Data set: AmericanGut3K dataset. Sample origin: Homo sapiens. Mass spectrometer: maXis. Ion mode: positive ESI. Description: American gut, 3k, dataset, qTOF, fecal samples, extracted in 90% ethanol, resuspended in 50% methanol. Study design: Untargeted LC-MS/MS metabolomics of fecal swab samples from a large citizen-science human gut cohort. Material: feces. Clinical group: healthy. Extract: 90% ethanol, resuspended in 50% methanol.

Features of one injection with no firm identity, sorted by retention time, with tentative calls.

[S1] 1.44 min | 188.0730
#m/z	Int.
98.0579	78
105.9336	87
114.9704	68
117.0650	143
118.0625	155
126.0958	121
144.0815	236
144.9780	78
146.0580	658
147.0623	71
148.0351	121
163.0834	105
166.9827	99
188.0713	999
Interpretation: No confident formula. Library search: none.

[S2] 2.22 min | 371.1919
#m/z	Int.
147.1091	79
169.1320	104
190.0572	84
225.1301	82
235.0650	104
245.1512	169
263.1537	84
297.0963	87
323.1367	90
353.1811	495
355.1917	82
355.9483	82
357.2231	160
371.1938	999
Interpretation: Losses from the precursor: H2O to 353.1811. No confident formula. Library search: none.

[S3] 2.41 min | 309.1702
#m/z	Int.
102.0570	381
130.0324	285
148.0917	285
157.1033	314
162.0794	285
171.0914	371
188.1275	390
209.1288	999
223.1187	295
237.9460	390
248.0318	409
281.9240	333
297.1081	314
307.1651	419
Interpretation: Low-mass fragments fit 171.0914 C11H11N2+. No confident formula. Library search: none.

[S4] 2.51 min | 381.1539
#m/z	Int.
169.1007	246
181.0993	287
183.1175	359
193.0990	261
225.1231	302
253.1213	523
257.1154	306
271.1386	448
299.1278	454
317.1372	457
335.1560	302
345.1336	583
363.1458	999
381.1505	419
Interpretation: Likely formula C19H24O8 ([M+H]+, ion C19H25O8+).

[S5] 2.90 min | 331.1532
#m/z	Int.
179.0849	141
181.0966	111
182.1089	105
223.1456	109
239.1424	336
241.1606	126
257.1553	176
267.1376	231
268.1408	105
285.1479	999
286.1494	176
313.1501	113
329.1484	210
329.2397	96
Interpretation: Likely formula C19H22O5 ([M+H]+, ion C19H23O5+). Confidence 0.80.
Peak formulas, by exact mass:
- 179.0849 C14H11+ (loss of C5H12O5)
- 182.1089 C14H14+•
- 239.1424 C17H19O+ (loss of C2H4O4)
- 267.1376 C18H19O2+ (loss of CH2O2 + H2O)
- 285.1479 C18H21O3+ (loss of CH2O2)

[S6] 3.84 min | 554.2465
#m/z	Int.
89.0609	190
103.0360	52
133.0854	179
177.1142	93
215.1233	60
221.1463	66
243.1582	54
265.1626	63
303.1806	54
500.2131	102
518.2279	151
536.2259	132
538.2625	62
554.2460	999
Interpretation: Ion formula probably C30H34F2N3O5+. A better scan would help confirm this.

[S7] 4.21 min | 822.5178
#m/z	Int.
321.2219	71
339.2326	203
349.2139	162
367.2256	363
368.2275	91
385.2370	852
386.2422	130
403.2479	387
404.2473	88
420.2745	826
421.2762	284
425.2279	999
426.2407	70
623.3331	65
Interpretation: Ion formula probably C48H72NO10+. This ion alone may not settle the call. Confidence 0.86.
Peak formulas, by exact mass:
- 321.2219 C23H29O+
- 339.2326 C23H31O2+
- 349.2139 C24H29O2+
- 367.2256 C24H31O3+
- 385.2370 C24H33O4+
- 403.2479 C24H35O5+
- 420.2745 C24H38NO5+
- 426.2407 C29H32NO2+

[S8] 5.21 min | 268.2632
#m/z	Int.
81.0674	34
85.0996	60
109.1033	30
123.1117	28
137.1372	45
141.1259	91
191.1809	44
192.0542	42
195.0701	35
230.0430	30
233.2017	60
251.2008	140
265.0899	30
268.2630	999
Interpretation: Ion formula probably C17H34NO+. A better scan would help confirm this.

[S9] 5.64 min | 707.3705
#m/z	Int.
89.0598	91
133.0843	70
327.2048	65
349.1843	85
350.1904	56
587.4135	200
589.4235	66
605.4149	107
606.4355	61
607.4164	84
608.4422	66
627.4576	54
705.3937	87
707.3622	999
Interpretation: Low-mass fragments fit 89.0598 C4H9O2+. No confident formula. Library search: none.

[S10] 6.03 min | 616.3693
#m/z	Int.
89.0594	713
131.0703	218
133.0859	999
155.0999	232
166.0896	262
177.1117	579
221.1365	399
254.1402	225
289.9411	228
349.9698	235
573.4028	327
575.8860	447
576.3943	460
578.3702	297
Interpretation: Low-mass fragments fit 133.0859 C6H13O3+, 131.0703 C6H11O3+, 89.0594 C4H9O2+. No confident formula. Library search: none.

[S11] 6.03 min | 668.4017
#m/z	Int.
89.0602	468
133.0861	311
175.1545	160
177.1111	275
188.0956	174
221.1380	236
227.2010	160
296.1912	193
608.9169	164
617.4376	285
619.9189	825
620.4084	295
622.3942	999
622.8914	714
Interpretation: Losses from the precursor: CH2O2 to 622.3942. Low-mass fragments fit 133.0861 C6H13O3+, 89.0602 C4H9O2+. No confident formula. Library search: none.

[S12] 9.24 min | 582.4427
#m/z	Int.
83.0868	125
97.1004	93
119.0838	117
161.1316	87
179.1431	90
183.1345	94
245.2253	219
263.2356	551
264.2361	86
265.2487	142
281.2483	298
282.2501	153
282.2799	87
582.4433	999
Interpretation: Low-mass fragments fit 161.1316 C12H17+, 97.1004 C7H13+. No confident formula. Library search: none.
